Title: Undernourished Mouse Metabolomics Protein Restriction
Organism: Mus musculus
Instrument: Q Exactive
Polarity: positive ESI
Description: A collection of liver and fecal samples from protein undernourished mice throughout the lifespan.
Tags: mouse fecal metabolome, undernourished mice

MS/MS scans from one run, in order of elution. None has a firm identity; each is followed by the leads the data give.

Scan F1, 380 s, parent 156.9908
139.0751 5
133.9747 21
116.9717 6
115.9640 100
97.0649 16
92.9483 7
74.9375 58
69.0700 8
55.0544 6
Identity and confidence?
Reads as inorganic or metal-containing ion. Estimated probability 0.80.

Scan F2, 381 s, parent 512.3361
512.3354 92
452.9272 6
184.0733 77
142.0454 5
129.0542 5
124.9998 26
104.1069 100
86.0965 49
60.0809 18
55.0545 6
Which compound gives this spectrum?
Tentatively the lipid LPC 16:0;O (C24H50NO8P, [M+H]+). Estimated probability 0.97.
Peaks:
  512.3354 C24H51NO8P+ precursor
  184.0733 C5H15NO4P+
  129.0542 C6H9O3+
  124.9998 C2H6O4P+
  104.1069 C5H14NO+
  86.0965 C5H12N+
  60.0809 C3H10N+
  55.0545 C4H7+

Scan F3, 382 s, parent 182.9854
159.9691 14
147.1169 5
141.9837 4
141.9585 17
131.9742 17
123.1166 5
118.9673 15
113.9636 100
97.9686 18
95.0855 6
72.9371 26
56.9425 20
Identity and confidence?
Reads as inorganic or metal-containing ion. Estimated probability 0.80.

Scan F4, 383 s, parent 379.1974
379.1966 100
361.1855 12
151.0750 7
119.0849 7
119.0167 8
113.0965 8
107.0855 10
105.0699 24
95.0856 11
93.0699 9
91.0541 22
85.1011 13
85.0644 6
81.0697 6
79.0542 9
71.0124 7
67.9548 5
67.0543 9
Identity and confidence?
Neutral losses: H2O to 361.1855. Ranked ion formulas (unconfirmed): C17H31O9+ 0.60; C18H27N4O5+ 0.25. If right, neutral C17H30O9, [M+H]+. Under C17H31O9+: fragment formulas: 361.1855 C17H29O8+, 151.0750 C9H11O2+, 119.0849 C9H11+, 113.0965 C7H13O+, 107.0855 C8H11+, 105.0699 C8H9+, 95.0856 C7H11+, 93.0699 C7H9+, 91.0541 C7H7+, 85.1011 C6H13+, 85.0644 C5H9O+, 81.0697 C6H9+, 79.0542 C6H7+, 71.0124 C3H3O2+, 67.0543 C5H7+. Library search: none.

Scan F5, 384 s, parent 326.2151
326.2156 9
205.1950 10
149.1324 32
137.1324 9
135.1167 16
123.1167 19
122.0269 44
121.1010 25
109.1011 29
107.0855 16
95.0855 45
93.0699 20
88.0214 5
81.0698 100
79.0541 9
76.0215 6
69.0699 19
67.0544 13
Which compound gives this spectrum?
Likely S-farnesylcysteine, CC(C)=CCCC(C)=CCCC(C)=CCSCC(N)C(=O)O (C18H31NO2S, [M+H]+). Estimated probability 0.70.
Possible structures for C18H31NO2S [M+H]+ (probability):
  S-farnesylcysteine, CC(C)=CCCC(C)=CCCC(C)=CCSCC(N)C(=O)O 70%
  CC(C)=CCCC(C)=CCCC(C)=CCNC(CS)C(=O)O 8%
  none of these 22%
Peaks:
  326.2156 C18H32NO2S+ precursor
  205.1950 C15H25+ (C3H7NO2S lost)
  149.1324 C11H17+ (C7H15NO2S lost)
  137.1324 C10H17+ (C8H15NO2S lost)
  135.1167 C10H15+ (C8H17NO2S lost)
  123.1167 C9H15+
  122.0269 C3H8NO2S+
  121.1010 C9H13+
  109.1011 C8H13+
  107.0855 C8H11+
  95.0855 C7H11+
  93.0699 C7H9+
  88.0214 C3H6NS+
  81.0698 C6H9+
  79.0541 C6H7+
  76.0215 C2H6NS+
  69.0699 C5H9+
  67.0544 C5H7+

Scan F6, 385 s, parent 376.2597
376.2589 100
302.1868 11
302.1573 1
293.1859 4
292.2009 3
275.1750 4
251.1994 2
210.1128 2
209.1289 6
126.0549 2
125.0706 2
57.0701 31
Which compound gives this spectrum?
Likely CC(C)(C)C(=O)Nc1cc(NC(=O)C(C)(C)C)cc(NC(=O)C(C)(C)C)c1 (C21H33N3O3, [M+H]+). Estimated probability 0.74.
Possible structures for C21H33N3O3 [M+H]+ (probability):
  CC(C)(C)C(=O)Nc1cc(NC(=O)C(C)(C)C)cc(NC(=O)C(C)(C)C)c1 74%
  none of these 26%
Peaks:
  376.2589 C21H34N3O3+ precursor
  302.1868 C17H24N3O2+ (C4H10O lost)
  293.1859 C16H25N2O3+ (C5H9N lost)
  292.2009 C16H26N3O2+ (C5H8O lost)
  275.1750 C16H23N2O2+ (C5H11NO lost)
  210.1128 C11H16NO3+ (C10H18N2 lost)
  209.1289 C11H17N2O2+ (C10H17NO lost)
  126.0549 C6H8NO2+
  125.0706 C6H9N2O+
  57.0701 C4H9+

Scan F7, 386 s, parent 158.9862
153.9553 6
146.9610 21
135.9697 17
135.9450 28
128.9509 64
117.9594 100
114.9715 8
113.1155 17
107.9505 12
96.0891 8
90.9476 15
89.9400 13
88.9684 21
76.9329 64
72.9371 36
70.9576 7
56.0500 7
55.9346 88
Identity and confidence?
Reads as inorganic or metal-containing ion. Estimated probability 0.80.

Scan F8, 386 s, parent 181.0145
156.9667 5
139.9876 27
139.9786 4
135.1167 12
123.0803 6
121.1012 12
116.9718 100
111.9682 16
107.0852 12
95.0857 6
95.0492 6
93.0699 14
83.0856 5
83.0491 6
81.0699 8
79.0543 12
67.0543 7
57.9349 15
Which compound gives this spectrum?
Reads as inorganic or metal-containing ion. Estimated probability 0.80.

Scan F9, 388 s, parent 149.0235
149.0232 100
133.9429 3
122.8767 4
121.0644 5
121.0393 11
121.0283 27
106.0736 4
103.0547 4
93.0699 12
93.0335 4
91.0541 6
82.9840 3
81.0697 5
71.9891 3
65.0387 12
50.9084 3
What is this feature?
Ion formula C8H5O3+; adduct and structure open. Possibly formed in the source.

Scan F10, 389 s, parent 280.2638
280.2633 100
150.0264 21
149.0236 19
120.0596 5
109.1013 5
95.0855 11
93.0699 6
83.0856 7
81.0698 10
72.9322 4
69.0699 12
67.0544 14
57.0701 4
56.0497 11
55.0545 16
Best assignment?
Ion formula C18H34NO+; adduct and structure open. Estimated probability 1.00.
Peaks:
  280.2633 C18H34NO+ precursor
  109.1013 C8H13+ (C10H21NO lost)
  95.0855 C7H11+ (C11H23NO lost)
  93.0699 C7H9+ (C11H25NO lost)
  83.0856 C6H11+ (C12H23NO lost)
  81.0698 C6H9+ (C12H25NO lost)
  69.0699 C5H9+
  67.0544 C5H7+
  57.0701 C4H9+
  56.0497 C3H6N+
  55.0545 C4H7+

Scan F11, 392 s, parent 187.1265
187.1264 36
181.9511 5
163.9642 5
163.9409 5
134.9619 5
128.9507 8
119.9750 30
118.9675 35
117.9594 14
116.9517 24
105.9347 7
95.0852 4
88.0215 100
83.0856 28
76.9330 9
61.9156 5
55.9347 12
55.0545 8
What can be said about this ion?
[M+H]+ of C9H18N2S; best candidate, uncertain: 3-cyclohexyl-1,1-dimethylthiourea, CN(C)C(=S)NC1CCCCC1. Estimated probability 0.64.
Possible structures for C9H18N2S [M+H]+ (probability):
  3-cyclohexyl-1,1-dimethylthiourea, CN(C)C(=S)NC1CCCCC1 64%
  none of these 36%
Peaks:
  187.1264 C9H19N2S+ precursor
  95.0852 C7H11+ (C2H8N2S lost)
  88.0215 C3H6NS+ (C6H13N lost)
  83.0856 C6H11+ (C3H8N2S lost)
  55.0545 C4H7+ (C5H12N2S lost)

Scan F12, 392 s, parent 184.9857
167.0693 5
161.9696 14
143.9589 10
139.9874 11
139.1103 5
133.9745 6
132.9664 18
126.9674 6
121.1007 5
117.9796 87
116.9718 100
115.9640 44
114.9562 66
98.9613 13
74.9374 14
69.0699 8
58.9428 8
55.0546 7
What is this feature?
Reads as inorganic or metal-containing ion. Estimated probability 0.80.

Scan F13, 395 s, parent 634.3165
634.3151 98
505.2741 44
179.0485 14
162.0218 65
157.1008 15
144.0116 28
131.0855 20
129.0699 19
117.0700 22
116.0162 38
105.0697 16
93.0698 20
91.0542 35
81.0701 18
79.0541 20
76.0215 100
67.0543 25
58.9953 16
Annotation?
[M+H]+ of C32H47N3O8S; a weak lead is CCCCCCCCCC=CC=CC=C(C=CC=CC=CC(=O)O)NC(CCC(=O)NC(CS)C(=O)NCC(=O)O)C(=O)O or something close to it. Likely class: Carboxylic acids and derivatives. Estimated probability 0.52.
Possible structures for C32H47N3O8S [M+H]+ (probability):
  CCCCCCC(CCC=CC=CC=CC=CC=CC=CC(=O)O)NC(CCC(=O)NC(CS)C(=O)NCC(=O)O)C(=O)O 7%
  CCCCCCCCCC=CC=CC=C(C=CC=CC=CC(=O)O)NC(CCC(=O)NC(CS)C(=O)NCC(=O)O)C(=O)O 6%
  CCCCCCC(CCC=CC=CC=CC=CC=CC=CC(=O)O)N(CC(=O)O)C(=O)C(CS)NC(=O)CCC(N)C(=O)O 5%
  CCCCCCCCCC=CC=CC=C(C=CC=CC=CC(=O)O)N(CC(=O)O)C(=O)C(CS)NC(=O)CCC(N)C(=O)O 3%
  none of these 79%
Peaks:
  634.3151 C32H48N3O8S+ precursor
  505.2741 C27H41N2O5S+ (C5H7NO3 lost)
  162.0218 C5H8NO3S+
  157.1008 C12H13+
  144.0116 C5H6NO2S+
  131.0855 C10H11+
  129.0699 C10H9+
  117.0700 C9H9+
  116.0162 C4H6NOS+
  105.0697 C8H9+
  93.0698 C7H9+
  91.0542 C7H7+
  81.0701 C6H9+
  79.0541 C6H7+
  76.0215 C2H6NS+
  67.0543 C5H7+
  58.9953 C2H3S+

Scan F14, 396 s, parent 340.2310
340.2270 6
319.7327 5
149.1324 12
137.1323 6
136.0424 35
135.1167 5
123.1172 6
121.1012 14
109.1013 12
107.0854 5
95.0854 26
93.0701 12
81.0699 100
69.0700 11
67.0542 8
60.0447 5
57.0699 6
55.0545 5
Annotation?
Likely S-[(2E,6E)-farnesyl]-cysteine methyl ester, COC(=O)C(N)CSCC=C(C)CCC=C(C)CCC=C(C)C (C19H33NO2S, [M+H]+). Estimated probability 0.76.
Possible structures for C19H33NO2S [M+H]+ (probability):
  S-[(2E,6E)-farnesyl]-cysteine methyl ester, COC(=O)C(N)CSCC=C(C)CCC=C(C)CCC=C(C)C 76%
  none of these 24%
Peaks:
  340.2270 C19H34NO2S+ precursor
  149.1324 C11H17+ (C8H17NO2S lost)
  137.1323 C10H17+
  136.0424 C4H10NO2S+
  135.1167 C10H15+
  123.1172 C9H15+
  121.1012 C9H13+
  109.1013 C8H13+
  107.0854 C8H11+
  95.0854 C7H11+
  93.0701 C7H9+
  81.0699 C6H9+
  69.0700 C5H9+
  67.0542 C5H7+
  60.0447 C2H6NO+
  57.0699 C4H9+
  55.0545 C4H7+

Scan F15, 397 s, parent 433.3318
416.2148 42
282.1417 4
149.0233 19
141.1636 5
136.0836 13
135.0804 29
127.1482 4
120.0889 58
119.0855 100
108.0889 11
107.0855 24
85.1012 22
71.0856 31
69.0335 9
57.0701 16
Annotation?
Ion formula probably C27H45O4+. Estimated probability 0.52.
Peaks:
  149.0233 C8H5O3+
  141.1636 C10H21+
  135.0804 C9H11O+
  127.1482 C9H19+
  119.0855 C9H11+
  107.0855 C8H11+
  85.1012 C6H13+
  71.0856 C5H11+
  69.0335 C4H5O+
  57.0701 C4H9+
